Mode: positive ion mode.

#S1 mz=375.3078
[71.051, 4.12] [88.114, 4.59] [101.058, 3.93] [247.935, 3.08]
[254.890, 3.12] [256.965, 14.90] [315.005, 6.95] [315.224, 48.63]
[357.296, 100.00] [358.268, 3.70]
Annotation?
Composition C21H43O5+; not identified further. A better scan would help confirm this. Elutes at 153 s.

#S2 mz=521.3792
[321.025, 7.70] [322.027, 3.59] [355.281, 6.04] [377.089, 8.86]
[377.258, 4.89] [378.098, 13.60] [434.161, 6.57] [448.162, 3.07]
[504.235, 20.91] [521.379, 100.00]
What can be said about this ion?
Composition C29H54NaO6+; not identified further. This ion alone may not settle the call. Elutes at 154 s.

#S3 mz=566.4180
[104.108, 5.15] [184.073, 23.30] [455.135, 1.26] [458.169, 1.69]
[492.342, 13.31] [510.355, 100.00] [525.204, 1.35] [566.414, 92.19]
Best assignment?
Neutral losses: C4H8 to 510.355. Candidate ion formulas, none certain: C29H61NO7P+ 0.52. If right, neutral C29H60NO7P, [M+H]+. Under C29H61NO7P+: main product ions: 510.355 C25H53NO7P+, 492.342 C25H51NO6P+, 184.073 C5H15NO4P+, 104.108 C5H14NO+. Elutes at 155 s.

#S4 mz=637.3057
[239.046, 0.69] [337.023, 6.13] [393.085, 7.18] [C15H23O8P2+] [469.114, 3.40]
[525.178, 20.21] [C25H35O8P2+] [581.241, 63.77] [C29H43O8P2+] [635.261, 0.77] [637.303, 100.00] [C33H51O8P2+ (precursor)]
What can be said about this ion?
Ion formula probably C33H51O8P2+. This ion alone may not settle the call. (p = 0.75). Elutes at 157 s.

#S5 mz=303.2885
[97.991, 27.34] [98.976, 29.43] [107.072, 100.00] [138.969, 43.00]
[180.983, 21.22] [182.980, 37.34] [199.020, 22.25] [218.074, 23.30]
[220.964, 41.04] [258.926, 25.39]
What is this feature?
Ion formula probably C18H39O3+. This ion alone may not settle the call. Much of the strong signal is not assigned to this ion. Elutes at 168 s.

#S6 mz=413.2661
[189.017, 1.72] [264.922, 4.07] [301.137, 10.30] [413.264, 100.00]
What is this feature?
Ion formula probably C24H38NaO4+. Elutes at 177 s.

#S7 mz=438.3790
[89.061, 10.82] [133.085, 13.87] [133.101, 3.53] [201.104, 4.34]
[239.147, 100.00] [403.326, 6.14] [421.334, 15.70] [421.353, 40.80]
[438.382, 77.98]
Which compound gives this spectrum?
Ion formula probably C23H52NO6+. This spectrum alone may not be enough to confirm it. Elutes at 177 s.

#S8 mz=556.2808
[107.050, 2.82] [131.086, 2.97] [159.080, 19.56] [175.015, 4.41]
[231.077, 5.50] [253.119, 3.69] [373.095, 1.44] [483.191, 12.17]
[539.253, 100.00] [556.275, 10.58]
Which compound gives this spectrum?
Neutral losses: NH3 to 539.253. Candidate ion formulas, none certain: C30H39FN3O6+ 0.15; C33H38N3O5+ 0.11. Elutes at 177 s.

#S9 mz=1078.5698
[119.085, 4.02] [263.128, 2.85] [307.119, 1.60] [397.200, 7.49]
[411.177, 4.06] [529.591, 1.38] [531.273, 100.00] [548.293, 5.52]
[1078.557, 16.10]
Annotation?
Ion formula probably C66H80NO12+. This ion alone may not settle the call. Much of the strong signal is not assigned to this ion. Elutes at 186 s.

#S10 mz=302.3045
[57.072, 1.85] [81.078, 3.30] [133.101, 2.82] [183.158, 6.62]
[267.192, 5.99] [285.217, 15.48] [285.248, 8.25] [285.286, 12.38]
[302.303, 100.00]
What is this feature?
Ion formula probably C18H40NO2+. Elutes at 191 s.

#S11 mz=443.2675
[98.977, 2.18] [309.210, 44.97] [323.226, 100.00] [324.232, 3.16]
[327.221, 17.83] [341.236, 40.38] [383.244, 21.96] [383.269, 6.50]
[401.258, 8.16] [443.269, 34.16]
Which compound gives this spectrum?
Candidate ion formulas, none certain: C21H39N4O4S+ 0.10. Elutes at 192 s.

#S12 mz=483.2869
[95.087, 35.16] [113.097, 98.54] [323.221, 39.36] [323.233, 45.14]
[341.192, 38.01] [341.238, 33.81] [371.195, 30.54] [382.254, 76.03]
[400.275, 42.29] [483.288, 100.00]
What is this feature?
Small ions: 113.097 C7H13O+, 95.087 C7H11+. Candidate ion formulas, none certain: C25H43N2O5S+ 0.14. Elutes at 195 s.

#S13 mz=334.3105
[67.057, 8.40] [81.070, 9.82] [C6H9+] [95.087, 17.05] [149.139, 8.42]
[256.965, 18.25] [299.190, 11.38] [299.218, 5.83] [317.192, 12.28]
[317.283, 66.85] [C22H37O+] [334.312, 100.00] [C22H40NO+ (precursor)]
Best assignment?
Ion formula probably C22H40NO+. (p = 0.88). Elutes at 202 s.

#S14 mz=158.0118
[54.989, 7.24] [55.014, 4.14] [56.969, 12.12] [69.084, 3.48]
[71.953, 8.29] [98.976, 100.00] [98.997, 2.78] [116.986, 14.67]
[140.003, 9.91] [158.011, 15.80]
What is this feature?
Likely inorganic or metal-containing ion. (p = 0.80). Elutes at 209 s.

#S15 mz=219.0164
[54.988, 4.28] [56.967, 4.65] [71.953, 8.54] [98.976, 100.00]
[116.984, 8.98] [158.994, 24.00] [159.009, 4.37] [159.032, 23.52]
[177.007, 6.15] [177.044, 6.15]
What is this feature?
Likely metal adduct ion. (p = 0.66). Elutes at 210 s.

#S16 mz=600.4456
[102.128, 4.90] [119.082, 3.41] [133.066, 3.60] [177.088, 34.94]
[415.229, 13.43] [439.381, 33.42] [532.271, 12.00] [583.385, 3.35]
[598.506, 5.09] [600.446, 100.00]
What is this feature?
Small ions: 102.128 C6H16N+. Elutes at 211 s.

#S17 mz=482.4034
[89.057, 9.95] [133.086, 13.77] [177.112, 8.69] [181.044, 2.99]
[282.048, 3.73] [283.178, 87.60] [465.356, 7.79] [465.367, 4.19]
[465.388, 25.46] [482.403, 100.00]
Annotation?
Composition C25H56NO7+; not identified further. A better scan would help confirm this. Elutes at 215 s.

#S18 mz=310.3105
[55.059, 2.61] [69.072, 3.52] [128.113, 4.68] [135.117, 2.67] [C10H15+]
[149.132, 5.44] [C11H17+] [275.273, 10.02] [C20H35+] [293.177, 12.56] [293.249, 2.46]
[293.282, 12.87] [C20H37O+] [310.309, 100.00] [C20H40NO+ (precursor)]
Best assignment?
Probably FA 20:1 amide, C20H39NO, as [M+H]+. (p = 0.75). Elutes at 217 s.

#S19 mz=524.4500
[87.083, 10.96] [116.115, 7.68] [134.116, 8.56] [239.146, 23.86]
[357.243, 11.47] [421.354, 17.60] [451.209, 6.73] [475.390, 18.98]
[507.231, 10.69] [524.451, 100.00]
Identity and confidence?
Small ions: 134.116 C6H16NO2+. Elutes at 223 s.

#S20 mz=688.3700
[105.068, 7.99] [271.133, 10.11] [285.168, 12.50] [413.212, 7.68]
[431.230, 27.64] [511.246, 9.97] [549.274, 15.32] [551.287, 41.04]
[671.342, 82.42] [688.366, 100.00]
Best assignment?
Neutral losses: NH3 to 671.342. Candidate ion formulas, none certain: C32H59NNaO11S+ 0.24. Elutes at 224 s.

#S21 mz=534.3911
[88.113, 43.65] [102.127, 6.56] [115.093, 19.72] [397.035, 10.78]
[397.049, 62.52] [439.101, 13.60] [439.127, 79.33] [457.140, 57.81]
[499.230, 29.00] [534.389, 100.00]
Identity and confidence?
Small ions: 102.127 C6H16N+, 88.113 C5H14N+. Elutes at 226 s.

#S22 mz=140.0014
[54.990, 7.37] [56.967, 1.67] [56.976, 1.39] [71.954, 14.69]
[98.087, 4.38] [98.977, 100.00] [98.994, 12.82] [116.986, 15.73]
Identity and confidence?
Likely inorganic or metal-containing ion. (p = 0.80). Elutes at 227 s.

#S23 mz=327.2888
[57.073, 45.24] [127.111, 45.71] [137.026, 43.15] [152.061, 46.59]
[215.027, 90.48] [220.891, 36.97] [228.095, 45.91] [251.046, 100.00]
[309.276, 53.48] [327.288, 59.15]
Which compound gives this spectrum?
Ion formula probably C20H39O3+. This spectrum alone may not be enough to confirm it. Elutes at 228 s.

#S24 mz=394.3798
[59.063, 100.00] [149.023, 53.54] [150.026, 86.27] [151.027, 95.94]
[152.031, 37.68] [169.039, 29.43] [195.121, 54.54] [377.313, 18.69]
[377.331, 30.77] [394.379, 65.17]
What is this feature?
Unknown. Elutes at 234 s.

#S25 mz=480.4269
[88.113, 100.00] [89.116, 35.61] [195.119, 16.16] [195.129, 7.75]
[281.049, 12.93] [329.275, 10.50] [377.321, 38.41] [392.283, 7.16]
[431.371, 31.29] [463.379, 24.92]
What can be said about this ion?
Small ions: 88.113 C5H14N+. Elutes at 236 s.

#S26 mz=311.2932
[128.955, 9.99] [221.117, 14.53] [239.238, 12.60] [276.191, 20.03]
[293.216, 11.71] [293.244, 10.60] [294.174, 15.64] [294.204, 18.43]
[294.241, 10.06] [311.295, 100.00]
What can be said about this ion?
Ion formula probably C20H39O2+. Elutes at 239 s.

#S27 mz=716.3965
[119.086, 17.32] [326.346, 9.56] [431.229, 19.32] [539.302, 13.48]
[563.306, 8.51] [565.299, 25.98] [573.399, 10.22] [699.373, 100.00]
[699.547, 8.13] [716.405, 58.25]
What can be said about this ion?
Neutral losses: NH3 to 699.373. Small ions: 119.086 C9H11+. Candidate ion formulas, none certain: C34H58N3O13+ 0.15; C32H63NO14P+ 0.11. Elutes at 256 s.

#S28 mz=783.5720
[219.176, 8.55] [C15H23O+] [393.299, 100.00] [413.265, 56.10] [C24H38NaO4+] [635.557, 2.77]
[663.573, 2.83] [739.313, 5.98] [766.457, 6.09] [783.563, 27.71]
Which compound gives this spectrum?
C46H80NaO8+; most likely C46H80O8 as [M+Na]+. No structure assigned. (p = 0.73). Elutes at 257 s.
Ranked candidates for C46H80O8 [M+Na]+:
  CC(CCC(=O)O)C1CCC2C3C(O)CC4CC(OC(=O)CCCCCCCCCCCCCCCCCCCCC(=O)O)CCC4(C)C3CC(O)C12C (in silico) (0.13)
  none of these (0.87)

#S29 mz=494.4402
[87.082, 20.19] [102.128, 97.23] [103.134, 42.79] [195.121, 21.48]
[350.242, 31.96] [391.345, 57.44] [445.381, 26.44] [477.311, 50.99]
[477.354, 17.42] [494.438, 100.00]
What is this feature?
Small ions: 102.128 C6H16N+. Elutes at 265 s.

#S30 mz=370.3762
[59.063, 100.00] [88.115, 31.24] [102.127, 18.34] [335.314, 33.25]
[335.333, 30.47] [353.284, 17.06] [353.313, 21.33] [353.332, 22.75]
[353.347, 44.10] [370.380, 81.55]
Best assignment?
Small ions: 102.127 C6H16N+. Elutes at 268 s.

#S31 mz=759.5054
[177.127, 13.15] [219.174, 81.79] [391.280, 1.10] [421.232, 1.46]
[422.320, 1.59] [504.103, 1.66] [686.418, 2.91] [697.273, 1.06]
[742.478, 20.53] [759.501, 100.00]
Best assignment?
Neutral losses: NH3 to 742.478. Candidate ion formulas, none certain: C45H67N4O6+ 0.17; C38H71N4O11+ 0.09. Elutes at 270 s.

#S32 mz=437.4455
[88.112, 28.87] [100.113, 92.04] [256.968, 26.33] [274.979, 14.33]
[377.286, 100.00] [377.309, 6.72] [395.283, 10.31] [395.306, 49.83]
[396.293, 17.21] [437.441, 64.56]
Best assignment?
Ion formula probably C28H57N2O+. A better scan would help confirm this. Elutes at 272 s.

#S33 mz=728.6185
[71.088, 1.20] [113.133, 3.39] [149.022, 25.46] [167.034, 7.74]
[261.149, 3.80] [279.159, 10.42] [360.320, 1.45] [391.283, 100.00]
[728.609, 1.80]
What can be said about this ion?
Candidate ion formulas, none certain: C46H82NO5+ 0.58. Under C46H82NO5+: fragments: 391.283 C24H39O4+, 279.159 C16H23O4+, 167.034 C8H7O4+, 149.022 C8H5O3+. Elutes at 273 s.

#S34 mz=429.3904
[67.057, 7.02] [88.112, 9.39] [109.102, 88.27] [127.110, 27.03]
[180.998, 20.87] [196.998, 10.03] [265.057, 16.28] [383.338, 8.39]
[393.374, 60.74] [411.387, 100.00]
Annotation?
Small ions: 109.102 C8H13+, 88.112 C5H14N+. Candidate ion formulas, none certain: C26H53O4+ 0.36. Elutes at 279 s.

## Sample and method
Organism: Homo sapiens
Clinical group: epiretinal membrane
Method: positive mode
Material: vitreous body
Study: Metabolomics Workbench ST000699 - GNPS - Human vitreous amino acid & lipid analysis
Tags: Metabolomics Workbench, ST000699, MS analysis
Accession: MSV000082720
